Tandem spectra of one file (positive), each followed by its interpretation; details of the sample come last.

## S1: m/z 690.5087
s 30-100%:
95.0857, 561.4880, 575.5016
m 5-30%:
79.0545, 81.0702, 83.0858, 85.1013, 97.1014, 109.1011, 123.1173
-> Ion C37H73NO8P+, likely [M+NH4]+ of C37H69O8P; structure open. Confidence 0.89. Retention time: 315 s.
Structure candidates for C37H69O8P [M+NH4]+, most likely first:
- CCCCCC=CCC=CCCCCCCCC(=O)OC(COC(=O)CCCCCCCCCCCCCC)COP(=O)(O)OC (0.30)
- CCCCCC=CCC=CCCCCCCCCCC(=O)OC(COC(=O)CCCCCCCCCCCC)COP(=O)(O)OC (0.05)
- CCCC=CCC=CCCCCCCCC(=O)OC(COC(=O)CCCCCCCCCCCCCCCC)COP(=O)(O)OC (0.04)
- CCCCCC=CCC=CCCCCCCCC(=O)OCC(COP(=O)(O)OC)OC(=O)CCCCCCCCCCCCCC (in silico) (0.03)
- none of these (0.58)
Assigned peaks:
- 561.4880: C36H65O4+
- 123.1173: C9H15+
- 109.1011: C8H13+
- 97.1014: C7H13+
- 95.0857: C7H11+
- 85.1013: C6H13+
- 83.0858: C6H11+
- 81.0702: C6H9+
- 79.0545: C6H7+

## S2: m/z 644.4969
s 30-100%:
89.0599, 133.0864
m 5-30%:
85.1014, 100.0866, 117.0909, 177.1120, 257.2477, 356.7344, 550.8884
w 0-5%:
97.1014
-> [M+NH4]+ of C32H66O11; a weak lead is CCCCCCCCCCCCOCCOCCOCCOCCOCCOCCOCCOCCOCCOCCO or something close to it. Likely class: Organooxygen compounds. Confidence 0.65. Retention time: 325 s.
Structure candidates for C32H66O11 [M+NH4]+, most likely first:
- CCCCCCCCCCCCOCCOCCOCCOCCOCCOCCOCCOCCOCCOCCO (0.65)
- CC(C)CC(C)CC(CC(C)C)OCCOCCOCCOCCOCCOCCOCCOCCOCCOCCO (0.03)
- none of these (0.32)
Assigned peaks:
- 257.2477: C16H33O2+
- 177.1120: C8H17O4+
- 133.0864: C6H13O3+
- 117.0909: C6H13O2+
- 97.1014: C7H13+
- 89.0599: C4H9O2+
- 85.1014: C6H13+

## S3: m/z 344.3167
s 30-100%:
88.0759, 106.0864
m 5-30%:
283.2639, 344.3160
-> [M+H]+ of C20H41NO3; probably N,N-bis(2-hydroxyethyl)hexadecanamide, CCCCCCCCCCCCCCCC(=O)N(CCO)CCO or a near isomer. Likely class: Fatty Acyls. Confidence 0.78. Retention time: 328 s.
Structure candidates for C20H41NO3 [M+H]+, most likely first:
- N,N-bis(2-hydroxyethyl)hexadecanamide, CCCCCCCCCCCCCCCC(=O)N(CCO)CCO (0.78)
- none of these (0.22)
Assigned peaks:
- 344.3160: C20H42NO3+ (precursor)
- 283.2639: C18H35O2+ loss of C2H7NO
- 106.0864: C4H12NO2+
- 88.0759: C4H10NO+

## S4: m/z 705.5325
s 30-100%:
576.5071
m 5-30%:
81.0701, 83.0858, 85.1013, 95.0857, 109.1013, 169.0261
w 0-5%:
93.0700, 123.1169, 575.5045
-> Fragments with one fitting formula: 109.1013 C8H13+, 95.0857 C7H11+, 85.1013 C6H13+, 83.0858 C6H11+, 81.0701 C6H9+. Retention time: 330 s.

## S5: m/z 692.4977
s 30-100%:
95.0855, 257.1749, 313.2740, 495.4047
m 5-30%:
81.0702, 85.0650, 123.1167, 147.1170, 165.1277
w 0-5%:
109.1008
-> Fragments with one fitting formula: 165.1277 C11H17O+, 147.1170 C11H15+, 123.1167 C9H15+, 95.0855 C7H11+, 85.0650 C5H9O+, 81.0702 C6H9+. Retention time: 346 s.

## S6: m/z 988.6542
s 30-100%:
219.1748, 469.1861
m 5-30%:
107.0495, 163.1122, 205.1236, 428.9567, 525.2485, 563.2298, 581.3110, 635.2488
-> Fragments with one fitting formula: 163.1122 C11H15O+, 107.0495 C7H7O+. Retention time: 364 s.

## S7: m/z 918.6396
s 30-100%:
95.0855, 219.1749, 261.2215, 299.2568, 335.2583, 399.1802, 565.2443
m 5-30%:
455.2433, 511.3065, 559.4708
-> Fragments with one fitting formula: 95.0855 C7H11+. Retention time: 370 s.

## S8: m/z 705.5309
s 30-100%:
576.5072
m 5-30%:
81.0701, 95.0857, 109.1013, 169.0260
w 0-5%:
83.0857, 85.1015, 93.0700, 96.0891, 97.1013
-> Tentative composition C38H75NO8P+. The selected precursor is its M+1 isotope peak. Retention time: 395 s.

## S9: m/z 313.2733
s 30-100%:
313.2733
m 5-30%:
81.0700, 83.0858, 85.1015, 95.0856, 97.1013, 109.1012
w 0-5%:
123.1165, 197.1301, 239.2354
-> Probably MG 16:0, C19H38O4, as [M+H-H2O]+. Confidence 0.71. Retention time: 425 s.
Assigned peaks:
- 313.2733: C19H37O3+ (precursor)
- 123.1165: C9H15+
- 109.1012: C8H13+
- 97.1013: C7H13+
- 95.0856: C7H11+
- 85.1015: C6H13+
- 83.0858: C6H11+
- 81.0700: C6H9+

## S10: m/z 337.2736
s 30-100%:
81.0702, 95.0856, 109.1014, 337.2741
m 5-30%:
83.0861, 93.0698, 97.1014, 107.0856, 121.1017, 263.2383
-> Tentatively the lipid MG 18:2 (C21H38O4, [M+H-H2O]+). Confidence 0.57. Retention time: 426 s.
Assigned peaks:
- 337.2741: C21H37O3+ (precursor)
- 263.2383: C18H31O+ loss of C3H6O2
- 121.1017: C9H13+
- 109.1014: C8H13+
- 107.0856: C8H11+
- 97.1014: C7H13+
- 95.0856: C7H11+
- 93.0698: C7H9+
- 83.0861: C6H11+
- 81.0702: C6H9+

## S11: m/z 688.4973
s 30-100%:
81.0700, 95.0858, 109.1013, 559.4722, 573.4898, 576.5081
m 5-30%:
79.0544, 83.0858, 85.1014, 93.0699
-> Fragments with one fitting formula: 109.1013 C8H13+, 95.0858 C7H11+, 93.0699 C7H9+, 85.1014 C6H13+, 83.0858 C6H11+, 81.0700 C6H9+, 79.0544 C6H7+. Retention time: 463 s.

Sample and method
Species: Cucumis melo
MS platform: Q Exactive
Run details: treatment: Bacillus FZB42; material: stem 3
Study: bacterized plants
Repository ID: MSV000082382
